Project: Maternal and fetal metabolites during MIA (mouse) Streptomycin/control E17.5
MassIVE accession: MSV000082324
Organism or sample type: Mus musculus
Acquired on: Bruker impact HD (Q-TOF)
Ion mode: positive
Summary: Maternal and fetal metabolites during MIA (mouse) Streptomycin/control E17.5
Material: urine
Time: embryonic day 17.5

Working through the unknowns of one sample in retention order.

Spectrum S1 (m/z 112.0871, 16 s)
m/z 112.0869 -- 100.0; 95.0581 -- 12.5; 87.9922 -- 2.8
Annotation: Ion formula C5H10N3+; adduct and structure open. A better scan would help confirm this.

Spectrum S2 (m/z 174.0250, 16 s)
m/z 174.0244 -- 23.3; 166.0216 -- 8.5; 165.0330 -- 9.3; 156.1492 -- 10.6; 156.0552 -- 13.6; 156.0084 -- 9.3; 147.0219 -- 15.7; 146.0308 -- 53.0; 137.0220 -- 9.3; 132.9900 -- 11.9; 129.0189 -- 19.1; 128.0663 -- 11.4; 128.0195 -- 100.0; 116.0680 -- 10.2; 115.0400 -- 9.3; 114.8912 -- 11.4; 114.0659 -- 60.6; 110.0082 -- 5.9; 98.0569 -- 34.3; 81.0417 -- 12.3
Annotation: Mass differences fit CO to 146.0308, CH2O2 to 128.0195.

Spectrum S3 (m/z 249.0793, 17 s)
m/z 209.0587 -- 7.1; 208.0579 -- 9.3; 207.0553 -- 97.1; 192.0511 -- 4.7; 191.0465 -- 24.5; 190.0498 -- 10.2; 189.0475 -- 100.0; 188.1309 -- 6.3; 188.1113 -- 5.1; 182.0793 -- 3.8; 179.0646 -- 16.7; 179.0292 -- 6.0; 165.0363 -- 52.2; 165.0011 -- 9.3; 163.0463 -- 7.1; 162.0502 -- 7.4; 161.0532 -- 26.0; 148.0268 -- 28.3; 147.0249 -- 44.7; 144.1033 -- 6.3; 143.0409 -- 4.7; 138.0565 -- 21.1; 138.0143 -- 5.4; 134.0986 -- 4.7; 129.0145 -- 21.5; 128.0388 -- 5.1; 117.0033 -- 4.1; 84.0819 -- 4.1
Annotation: Not annotated.

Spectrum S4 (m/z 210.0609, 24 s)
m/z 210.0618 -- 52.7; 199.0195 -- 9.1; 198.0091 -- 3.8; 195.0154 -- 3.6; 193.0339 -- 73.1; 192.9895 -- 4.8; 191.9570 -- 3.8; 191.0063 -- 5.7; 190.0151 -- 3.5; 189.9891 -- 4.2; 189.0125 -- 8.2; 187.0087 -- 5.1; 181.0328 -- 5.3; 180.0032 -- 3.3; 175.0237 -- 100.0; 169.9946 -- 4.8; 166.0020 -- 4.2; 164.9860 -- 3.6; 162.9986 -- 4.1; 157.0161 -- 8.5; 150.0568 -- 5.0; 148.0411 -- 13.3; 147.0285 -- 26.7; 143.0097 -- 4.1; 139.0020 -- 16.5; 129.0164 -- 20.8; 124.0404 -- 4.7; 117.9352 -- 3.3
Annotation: Ion formula C6H12NO7+; adduct and structure open. A better scan would help confirm this.
Chance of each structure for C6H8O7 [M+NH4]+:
Citric acid, O=C(O)CC(O)(CC(=O)O)C(=O)O 0.21
not listed 0.79
Peak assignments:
210.0618: precursor
193.0339: C6H9O7+ (loss of NH3)
175.0237: C6H7O6+ (loss of H2O + NH3)
147.0285: C5H7O5+ (loss of CH5NO2)

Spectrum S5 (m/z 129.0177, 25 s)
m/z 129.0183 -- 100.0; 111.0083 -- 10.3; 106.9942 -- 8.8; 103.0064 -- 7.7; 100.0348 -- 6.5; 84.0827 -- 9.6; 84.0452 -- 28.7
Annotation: Mass differences fit H2O to 111.0083.

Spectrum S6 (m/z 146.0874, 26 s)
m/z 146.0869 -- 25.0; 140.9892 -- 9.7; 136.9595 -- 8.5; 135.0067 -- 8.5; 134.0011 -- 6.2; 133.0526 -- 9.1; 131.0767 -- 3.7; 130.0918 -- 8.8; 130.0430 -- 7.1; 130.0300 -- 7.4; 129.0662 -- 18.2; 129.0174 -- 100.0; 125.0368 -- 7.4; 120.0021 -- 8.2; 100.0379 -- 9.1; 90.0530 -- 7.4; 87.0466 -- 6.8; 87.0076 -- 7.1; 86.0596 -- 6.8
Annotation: Not annotated.

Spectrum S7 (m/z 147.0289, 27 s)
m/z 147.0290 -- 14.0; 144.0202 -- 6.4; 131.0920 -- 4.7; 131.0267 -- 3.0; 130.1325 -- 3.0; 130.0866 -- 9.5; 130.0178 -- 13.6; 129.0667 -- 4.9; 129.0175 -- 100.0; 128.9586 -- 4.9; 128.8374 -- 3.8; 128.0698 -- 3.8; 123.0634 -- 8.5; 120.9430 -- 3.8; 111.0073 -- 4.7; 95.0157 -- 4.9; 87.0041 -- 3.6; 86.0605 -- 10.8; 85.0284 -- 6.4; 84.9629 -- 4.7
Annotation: Likely formula C5H6O5 ([M+H]+, ion C5H7O5+). A better scan would help confirm this.
Peak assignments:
147.0290: precursor
129.0175: C5H5O4+ (loss of H2O)
111.0073: C5H3O3+ (loss of 2 H2O)
85.0284: C4H5O2+ (loss of CH2O3)

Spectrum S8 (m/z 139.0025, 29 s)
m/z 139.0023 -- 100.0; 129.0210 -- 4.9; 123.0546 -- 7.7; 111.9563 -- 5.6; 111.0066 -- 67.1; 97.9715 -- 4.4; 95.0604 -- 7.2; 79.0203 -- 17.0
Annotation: Tentative composition C6H3O4+. A better scan would help confirm this.
Peak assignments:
139.0023: precursor
111.0066: C5H3O3+ (loss of CO)

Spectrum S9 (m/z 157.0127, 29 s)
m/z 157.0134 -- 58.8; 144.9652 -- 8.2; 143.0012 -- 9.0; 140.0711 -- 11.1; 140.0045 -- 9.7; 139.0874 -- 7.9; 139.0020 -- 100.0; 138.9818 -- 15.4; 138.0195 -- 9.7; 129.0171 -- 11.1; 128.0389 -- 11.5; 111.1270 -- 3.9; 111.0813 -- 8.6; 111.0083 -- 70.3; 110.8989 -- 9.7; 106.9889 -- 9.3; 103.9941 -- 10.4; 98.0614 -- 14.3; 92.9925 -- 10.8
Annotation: Likely formula C6H4O5 ([M+H]+, ion C6H5O5+). A better scan would help confirm this.
Peak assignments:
157.0134: precursor
111.0083: C5H3O3+ (loss of CH2O2)

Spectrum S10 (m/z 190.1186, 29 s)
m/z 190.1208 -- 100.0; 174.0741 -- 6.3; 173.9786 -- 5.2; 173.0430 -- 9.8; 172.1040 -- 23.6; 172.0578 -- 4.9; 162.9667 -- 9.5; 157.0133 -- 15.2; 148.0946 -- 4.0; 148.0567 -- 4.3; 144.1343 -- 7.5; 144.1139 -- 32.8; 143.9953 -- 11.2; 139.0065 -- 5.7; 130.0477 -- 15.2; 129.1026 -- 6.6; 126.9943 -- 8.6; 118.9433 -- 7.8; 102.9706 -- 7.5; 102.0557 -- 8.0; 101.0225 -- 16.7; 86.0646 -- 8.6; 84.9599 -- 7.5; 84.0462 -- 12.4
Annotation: Tentative composition C7H16N3O3+. This spectrum alone may not be enough to confirm it.

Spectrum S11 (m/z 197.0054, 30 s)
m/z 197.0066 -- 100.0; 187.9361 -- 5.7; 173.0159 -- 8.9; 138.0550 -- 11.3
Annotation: Ion formula C6H6NaO6+; adduct and structure open. This ion alone may not settle the call.

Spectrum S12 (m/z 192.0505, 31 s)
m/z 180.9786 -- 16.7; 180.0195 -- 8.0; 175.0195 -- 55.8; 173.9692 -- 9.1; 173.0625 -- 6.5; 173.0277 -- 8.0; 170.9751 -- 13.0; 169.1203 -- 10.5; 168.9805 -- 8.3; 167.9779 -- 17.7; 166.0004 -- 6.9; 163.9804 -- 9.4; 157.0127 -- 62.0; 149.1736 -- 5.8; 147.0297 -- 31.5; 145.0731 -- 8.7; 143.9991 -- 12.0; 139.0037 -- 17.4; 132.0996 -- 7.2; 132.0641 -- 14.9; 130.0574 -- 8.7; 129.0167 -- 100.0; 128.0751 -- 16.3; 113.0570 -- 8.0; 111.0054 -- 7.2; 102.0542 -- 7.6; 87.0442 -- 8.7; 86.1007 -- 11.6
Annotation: Ion formula C6H10NO6+; adduct and structure open.

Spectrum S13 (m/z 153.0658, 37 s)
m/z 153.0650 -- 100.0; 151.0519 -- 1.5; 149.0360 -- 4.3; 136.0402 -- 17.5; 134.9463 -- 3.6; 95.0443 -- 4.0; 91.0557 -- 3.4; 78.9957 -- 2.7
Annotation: [M+H]+ of C7H8N2O2; best candidate, uncertain: N1-Methyl-4-pyridone-3-carboxamide, Cn1ccc(=O)c(C(N)=O)c1.

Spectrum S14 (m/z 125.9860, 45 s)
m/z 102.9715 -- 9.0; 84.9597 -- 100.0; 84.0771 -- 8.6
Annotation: Likely inorganic or metal-containing ion.

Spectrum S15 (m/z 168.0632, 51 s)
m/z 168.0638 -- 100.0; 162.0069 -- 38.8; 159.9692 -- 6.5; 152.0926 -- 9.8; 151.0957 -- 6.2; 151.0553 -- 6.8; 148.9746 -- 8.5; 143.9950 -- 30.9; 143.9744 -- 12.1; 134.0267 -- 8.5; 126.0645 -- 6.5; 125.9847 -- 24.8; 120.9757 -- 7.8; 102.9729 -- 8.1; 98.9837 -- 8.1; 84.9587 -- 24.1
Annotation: Ion formula C6H11NNaO3+; adduct and structure open. This ion alone may not settle the call.

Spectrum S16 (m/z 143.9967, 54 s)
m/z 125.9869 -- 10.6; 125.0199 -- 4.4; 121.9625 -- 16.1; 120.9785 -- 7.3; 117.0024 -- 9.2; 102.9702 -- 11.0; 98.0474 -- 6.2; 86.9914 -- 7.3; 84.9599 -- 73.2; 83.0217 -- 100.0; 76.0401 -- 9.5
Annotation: Likely inorganic or metal-containing ion.

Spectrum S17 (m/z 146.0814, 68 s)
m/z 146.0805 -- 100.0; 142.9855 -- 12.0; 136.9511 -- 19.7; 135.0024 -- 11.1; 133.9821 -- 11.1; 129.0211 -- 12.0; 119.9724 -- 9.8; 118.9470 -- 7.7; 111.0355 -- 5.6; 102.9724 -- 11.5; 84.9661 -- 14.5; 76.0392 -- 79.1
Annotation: Likely formula C6H11NO3 ([M+H]+, ion C6H12NO3+).

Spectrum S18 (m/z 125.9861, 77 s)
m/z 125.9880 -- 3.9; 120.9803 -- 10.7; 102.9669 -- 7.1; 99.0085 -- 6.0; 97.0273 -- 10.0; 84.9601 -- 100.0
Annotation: Reads as calcium adduct ion (CaC3H4NO2+). A better scan would help confirm this.

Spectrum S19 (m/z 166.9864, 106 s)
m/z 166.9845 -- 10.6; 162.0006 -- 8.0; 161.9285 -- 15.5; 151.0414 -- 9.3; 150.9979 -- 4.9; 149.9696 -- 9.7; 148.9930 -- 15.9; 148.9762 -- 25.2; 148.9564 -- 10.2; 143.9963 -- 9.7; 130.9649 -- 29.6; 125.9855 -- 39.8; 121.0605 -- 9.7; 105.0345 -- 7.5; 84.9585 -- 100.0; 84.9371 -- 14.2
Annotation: Likely inorganic or metal-containing ion.
